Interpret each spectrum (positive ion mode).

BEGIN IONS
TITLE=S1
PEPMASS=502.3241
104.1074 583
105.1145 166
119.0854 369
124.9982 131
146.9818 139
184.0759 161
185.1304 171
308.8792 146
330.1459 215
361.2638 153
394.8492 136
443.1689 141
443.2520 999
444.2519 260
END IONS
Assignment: A weak lead: LPC O-16:1, C24H50NO6P, [M+Na]+. Retention time: 6.0 min.
Peaks:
104.1074: C5H14NO+
119.0854: C9H11+
146.9818: C2H5NaO4P+
330.1459: C13H26NNaO5P+
443.2520: C21H41NaO6P+ (C3H9N lost)
444.2519: C20H40NNaO6P+ (C4H10 lost)

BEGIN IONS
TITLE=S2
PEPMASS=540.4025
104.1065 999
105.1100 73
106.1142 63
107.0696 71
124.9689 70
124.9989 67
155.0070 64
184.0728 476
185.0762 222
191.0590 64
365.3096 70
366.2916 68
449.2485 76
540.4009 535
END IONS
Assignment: Likely formula C27H58NO7P ([M+H]+, ion C27H59NO7P+). Class: Glycerophospholipids. A better scan would help confirm this. Retention time: 6.7 min.
Ranked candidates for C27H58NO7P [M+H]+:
9% CCCCCCCCCCCCCCCCC(COCC(O)COP(=O)([O-])OCC[N+](C)(C)C)OC (in silico)
3% CCCCCCCCCCCCCCCCCC(O)COCC(O)COP(=O)([O-])OCC[N+](C)(C)C (in silico)
88% other
Peaks:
104.1065: C5H14NO+
107.0696: C4H11O3+
124.9989: C2H6O4P+
184.0728: C5H15NO4P+
540.4009: precursor

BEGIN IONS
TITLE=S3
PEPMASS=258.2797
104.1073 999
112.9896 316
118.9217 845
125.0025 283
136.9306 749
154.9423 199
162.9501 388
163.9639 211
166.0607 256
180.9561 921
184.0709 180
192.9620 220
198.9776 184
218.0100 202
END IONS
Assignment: Ion formula probably C16H36NO+. Some main peaks are unassigned, so the spectrum may be mixed. Retention time: 6.3 min.

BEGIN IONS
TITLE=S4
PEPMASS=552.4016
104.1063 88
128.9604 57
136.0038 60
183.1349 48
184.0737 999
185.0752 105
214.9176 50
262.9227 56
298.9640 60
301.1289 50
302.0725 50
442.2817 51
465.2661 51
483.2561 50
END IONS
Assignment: A weak lead: PC O-20:0, C28H58NO7P, [M+H]+. Retention time: 6.8 min.
Peaks:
104.1063: C5H14NO+

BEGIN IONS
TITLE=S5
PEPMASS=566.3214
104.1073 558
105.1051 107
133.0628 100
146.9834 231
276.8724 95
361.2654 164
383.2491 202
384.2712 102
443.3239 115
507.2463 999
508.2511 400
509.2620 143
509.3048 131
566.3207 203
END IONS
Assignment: A weak lead: LPC 20:4, C28H50NO7P, [M+Na]+. Retention time: 6.1 min.
Peaks:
104.1073: C5H14NO+
146.9834: C4H4O4P+
507.2463: C25H41NaO7P+ (C3H9N lost)
509.2620: C25H43NaO7P+ (C3H7N lost)
566.3207: precursor

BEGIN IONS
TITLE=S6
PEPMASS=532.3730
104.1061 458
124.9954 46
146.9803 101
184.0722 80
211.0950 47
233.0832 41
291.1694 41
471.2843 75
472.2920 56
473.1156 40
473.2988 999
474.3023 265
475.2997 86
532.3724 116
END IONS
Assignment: Probably LPC O-18:0, C26H56NO6P, as [M+Na]+. Retention time: 6.8 min.
Peaks:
104.1061: C5H14NO+
146.9803: C2H5NaO4P+
473.2988: C23H47NaO6P+ (C3H9N lost)
532.3724: precursor

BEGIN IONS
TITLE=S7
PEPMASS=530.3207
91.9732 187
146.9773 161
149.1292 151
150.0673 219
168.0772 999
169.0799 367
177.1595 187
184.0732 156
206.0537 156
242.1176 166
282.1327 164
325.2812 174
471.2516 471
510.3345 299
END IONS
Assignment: Ion formula probably C25H50NNaO7P+. A better scan would help confirm this. Retention time: 6.1 min.
Peaks:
206.0537: C5H14NNaO4P+
242.1176: C15H16NO2+
471.2516: C22H41NaO7P+ (C3H9N lost)

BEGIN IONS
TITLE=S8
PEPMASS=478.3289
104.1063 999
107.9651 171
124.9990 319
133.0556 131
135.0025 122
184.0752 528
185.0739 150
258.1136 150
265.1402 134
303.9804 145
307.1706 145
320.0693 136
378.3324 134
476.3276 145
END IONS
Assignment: Ion formula probably C24H49NO6P+. Class: Glycerophospholipids. Retention time: 5.9 min.
Peaks:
104.1063: C5H14NO+
124.9990: C2H6O4P+
184.0752: C12H10NO+
378.3324: C24H44NO2+ (H5O4P lost)

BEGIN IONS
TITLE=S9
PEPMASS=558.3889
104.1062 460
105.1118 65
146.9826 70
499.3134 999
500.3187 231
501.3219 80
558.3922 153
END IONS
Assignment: Likely formula C28H58NO6P ([M+Na]+, ion C28H58NNaO6P+). Class: Glycerophospholipids. Retention time: 7.0 min.
Peaks:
104.1062: C5H14NO+
499.3134: C25H49NaO6P+ (C3H9N lost)
558.3922: precursor

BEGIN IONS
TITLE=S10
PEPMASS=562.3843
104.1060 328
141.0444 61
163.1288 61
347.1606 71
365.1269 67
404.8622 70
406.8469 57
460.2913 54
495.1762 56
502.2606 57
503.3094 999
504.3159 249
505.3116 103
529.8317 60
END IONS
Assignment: Likely formula C27H58NO7P ([M+Na]+, ion C27H58NNaO7P+). Another ion of the same compound would help confirm this. Retention time: 6.7 min.
Peaks:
104.1060: C5H14NO+
347.1606: C14H29NaO6P+
503.3094: C24H49NaO7P+ (C3H9N lost)

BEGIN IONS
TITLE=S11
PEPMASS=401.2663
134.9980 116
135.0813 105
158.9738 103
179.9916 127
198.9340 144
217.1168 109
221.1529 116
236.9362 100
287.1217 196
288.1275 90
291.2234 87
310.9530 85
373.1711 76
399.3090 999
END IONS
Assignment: Ion formula probably C23H38NaO4+. Another ion of the same compound would help confirm this. Some main peaks are unassigned, so the spectrum may be mixed. Retention time: 7.4 min.

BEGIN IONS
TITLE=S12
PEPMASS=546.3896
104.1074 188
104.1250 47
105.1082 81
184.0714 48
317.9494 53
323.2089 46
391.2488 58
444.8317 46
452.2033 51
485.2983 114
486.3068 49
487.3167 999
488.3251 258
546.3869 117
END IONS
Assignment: Likely formula C27H58NO6P ([M+Na]+, ion C27H58NNaO6P+). Class: Glycerophospholipids. Retention time: 7.1 min.
Ranked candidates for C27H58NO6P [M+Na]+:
49% Edelfosine, CCCCCCCCCCCCCCCCCCOCC(COP(=O)([O-])OCC[N+](C)(C)C)OC
3% PC(O-1:0/O-18:0), CCCCCCCCCCCCCCCCCCOC(COC)COP(=O)([O-])OCC[N+](C)(C)C
48% other
Peaks:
104.1074: C5H14NO+
487.3167: C24H49NaO6P+ (C3H9N lost)
546.3869: precursor

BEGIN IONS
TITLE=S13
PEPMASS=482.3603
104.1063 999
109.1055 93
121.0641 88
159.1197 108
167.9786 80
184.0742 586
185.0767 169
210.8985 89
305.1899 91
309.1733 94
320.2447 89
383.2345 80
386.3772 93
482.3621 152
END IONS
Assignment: Probably LPC O-16:0, C24H52NO6P, as [M+H]+. A better scan would help confirm this. Retention time: 6.3 min.
Peaks:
104.1063: C5H14NO+
121.0641: C8H9O+
482.3621: precursor

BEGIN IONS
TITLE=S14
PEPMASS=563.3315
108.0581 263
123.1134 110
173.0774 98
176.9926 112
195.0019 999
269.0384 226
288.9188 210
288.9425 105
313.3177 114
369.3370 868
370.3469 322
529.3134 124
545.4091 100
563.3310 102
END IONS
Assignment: Ion formula probably C26H53NaO9P+. Retention time: 7.4 min.
Peaks:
173.0774: C6H14NaO4+
195.0019: C3H9NaO6P+
369.3370: C23H45O3+
563.3310: precursor

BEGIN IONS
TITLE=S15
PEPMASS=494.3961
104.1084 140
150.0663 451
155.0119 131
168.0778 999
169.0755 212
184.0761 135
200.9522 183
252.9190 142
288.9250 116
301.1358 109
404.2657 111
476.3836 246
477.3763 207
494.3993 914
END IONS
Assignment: Ion formula probably C26H57NO5P+. A better scan would help confirm this. Retention time: 7.0 min.
Peaks:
104.1084: C5H14NO+
168.0778: C5H15NO3P+
476.3836: C26H55NO4P+ (H2O lost)
494.3993: precursor

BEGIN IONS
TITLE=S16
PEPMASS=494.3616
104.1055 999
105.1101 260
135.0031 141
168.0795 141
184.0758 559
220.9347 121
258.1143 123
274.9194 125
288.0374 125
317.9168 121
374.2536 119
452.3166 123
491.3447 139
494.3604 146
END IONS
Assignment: Probably LPC O-17:1, C25H52NO6P, as [M+H]+. Retention time: 6.2 min.

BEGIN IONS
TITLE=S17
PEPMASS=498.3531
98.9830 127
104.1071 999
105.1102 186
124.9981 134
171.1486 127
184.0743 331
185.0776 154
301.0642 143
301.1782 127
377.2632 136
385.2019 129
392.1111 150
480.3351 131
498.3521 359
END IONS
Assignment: Ion formula probably C24H53NO7P+. A better scan would help confirm this. Retention time: 5.8 min.

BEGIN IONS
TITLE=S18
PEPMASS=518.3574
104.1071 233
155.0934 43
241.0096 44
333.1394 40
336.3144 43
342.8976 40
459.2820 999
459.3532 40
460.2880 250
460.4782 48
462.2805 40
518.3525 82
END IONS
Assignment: Likely formula C25H54NO6P ([M+Na]+, ion C25H54NNaO6P+). Class: Glycerophospholipids. Retention time: 6.6 min.
Peaks:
104.1071: C5H14NO+
333.1394: C13H27NaO6P+
459.2820: C22H45NaO6P+ (C3H9N lost)
459.3532: C24H53NaO4P+ (CHNO2 lost)
518.3525: precursor

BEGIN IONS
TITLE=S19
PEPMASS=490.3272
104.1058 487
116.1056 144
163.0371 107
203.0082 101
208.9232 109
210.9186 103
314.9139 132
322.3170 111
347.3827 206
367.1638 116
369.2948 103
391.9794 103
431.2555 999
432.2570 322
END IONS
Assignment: A weak lead: LPC O-15:0, C23H50NO6P, [M+Na]+. Retention time: 6.1 min.
Peaks:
104.1058: C5H14NO+
116.1056: C6H14NO+
431.2555: C20H41NaO6P+ (C3H9N lost)

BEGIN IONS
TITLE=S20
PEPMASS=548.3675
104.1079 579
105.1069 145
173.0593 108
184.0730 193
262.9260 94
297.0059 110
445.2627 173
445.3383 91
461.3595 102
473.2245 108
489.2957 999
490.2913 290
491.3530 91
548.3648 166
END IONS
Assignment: Ion formula probably C28H55NO7P+. A better scan would help confirm this. Retention time: 6.4 min.
Peaks:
104.1079: C5H14NO+
173.0593: C11H9O2+
489.2957: C25H46O7P+ (C3H9N lost)
490.2913: C24H45NO7P+ (C4H10 lost)
491.3530: C26H52O6P+ (C2H3NO lost)
548.3648: precursor

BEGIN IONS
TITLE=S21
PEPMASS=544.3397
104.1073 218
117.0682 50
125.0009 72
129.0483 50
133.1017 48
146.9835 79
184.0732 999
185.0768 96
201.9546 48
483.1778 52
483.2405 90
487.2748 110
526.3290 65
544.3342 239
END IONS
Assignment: A weak lead: LPC 20:4, C28H50NO7P, [M+H]+. Retention time: 6.1 min.
Peaks:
104.1073: C5H14NO+
117.0682: C9H9+
125.0009: C2H6O4P+
133.1017: C10H13+
146.9835: C4H4O4P+
487.2748: C25H44O7P+ (C3H7N lost)
526.3290: C28H49NO6P+ (H2O lost)
544.3342: precursor

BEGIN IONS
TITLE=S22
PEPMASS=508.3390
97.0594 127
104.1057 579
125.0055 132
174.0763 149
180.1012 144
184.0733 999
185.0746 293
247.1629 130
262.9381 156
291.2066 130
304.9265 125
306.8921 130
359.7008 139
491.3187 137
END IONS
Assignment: Probably LPC 17:1, C25H50NO7P, as [M+H]+. Retention time: 6.1 min.
Peaks:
104.1057: C5H14NO+
174.0763: C7H12NO4+
180.1012: C10H14NO2+
291.2066: C15H32O3P+

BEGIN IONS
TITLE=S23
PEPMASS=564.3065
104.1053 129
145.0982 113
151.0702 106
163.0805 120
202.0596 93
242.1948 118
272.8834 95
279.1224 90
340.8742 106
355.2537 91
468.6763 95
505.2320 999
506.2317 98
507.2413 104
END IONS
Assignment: A weak lead: LPC 20:5, C28H48NO7P, [M+Na]+. Retention time: 5.8 min.
Peaks:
104.1053: C5H14NO+
202.0596: C6H14NNaO3P+
505.2320: C25H39NaO7P+ (C3H9N lost)
506.2317: C24H38NNaO7P+ (C4H10 lost)
507.2413: C25H41NaO7P+ (C3H7N lost)

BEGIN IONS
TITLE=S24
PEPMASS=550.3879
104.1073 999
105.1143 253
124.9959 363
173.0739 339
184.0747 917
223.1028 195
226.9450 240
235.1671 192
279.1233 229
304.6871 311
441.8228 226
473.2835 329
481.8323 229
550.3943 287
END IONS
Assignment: Ion formula probably C28H57NO7P+. Retention time: 6.9 min.

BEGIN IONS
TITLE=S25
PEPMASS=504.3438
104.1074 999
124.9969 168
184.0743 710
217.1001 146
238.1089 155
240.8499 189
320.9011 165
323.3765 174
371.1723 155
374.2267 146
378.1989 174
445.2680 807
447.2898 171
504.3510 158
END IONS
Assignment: Ion formula probably C24H52NNaO6P+. Retention time: 6.5 min.

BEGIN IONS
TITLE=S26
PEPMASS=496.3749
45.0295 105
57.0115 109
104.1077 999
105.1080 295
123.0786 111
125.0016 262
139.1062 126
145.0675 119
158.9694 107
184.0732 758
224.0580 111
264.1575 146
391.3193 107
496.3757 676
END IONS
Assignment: A weak lead: LPC O-17:0, C25H54NO6P, [M+H]+. Retention time: 6.5 min.
Peaks:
104.1077: C5H14NO+
123.0786: C8H11O+
391.3193: C25H43O3+
496.3757: precursor

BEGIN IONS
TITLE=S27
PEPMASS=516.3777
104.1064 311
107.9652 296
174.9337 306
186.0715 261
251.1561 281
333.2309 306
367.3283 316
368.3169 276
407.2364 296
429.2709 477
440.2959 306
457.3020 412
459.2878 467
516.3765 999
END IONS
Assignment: Ion formula probably C26H56NNaO5P+. Another ion of the same compound would help confirm this. Some main peaks are unassigned, so the spectrum may be mixed. Retention time: 7.0 min.

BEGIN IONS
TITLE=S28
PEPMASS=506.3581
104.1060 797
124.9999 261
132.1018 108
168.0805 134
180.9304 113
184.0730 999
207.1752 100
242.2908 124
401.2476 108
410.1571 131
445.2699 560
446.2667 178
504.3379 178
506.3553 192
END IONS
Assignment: Ion formula probably C26H53NO6P+. Class: Glycerophospholipids. Retention time: 6.3 min.
Peaks:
104.1060: C5H14NO+
124.9999: C2H6O4P+
132.1018: C6H14NO2+
168.0805: C12H10N+
207.1752: C14H23O+
506.3553: precursor

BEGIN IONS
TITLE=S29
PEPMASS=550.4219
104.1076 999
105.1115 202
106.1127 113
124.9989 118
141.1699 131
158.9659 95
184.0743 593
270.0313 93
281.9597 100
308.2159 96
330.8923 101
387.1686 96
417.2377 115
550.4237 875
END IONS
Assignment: Probably LPC O-21:1, C29H60NO6P, as [M+H]+. Retention time: 7.4 min.

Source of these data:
Organism listed for the study: Scleractinia
Acquired on: maXis
Preparation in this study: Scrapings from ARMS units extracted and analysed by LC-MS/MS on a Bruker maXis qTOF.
Sample: material: ARMS unit scrapings; setting: coral reef with pH gradient, Papua New Guinea; method: maXis qTOF LC-MS
Dataset: Papua New Guinea pH gradient ARMS
MassIVE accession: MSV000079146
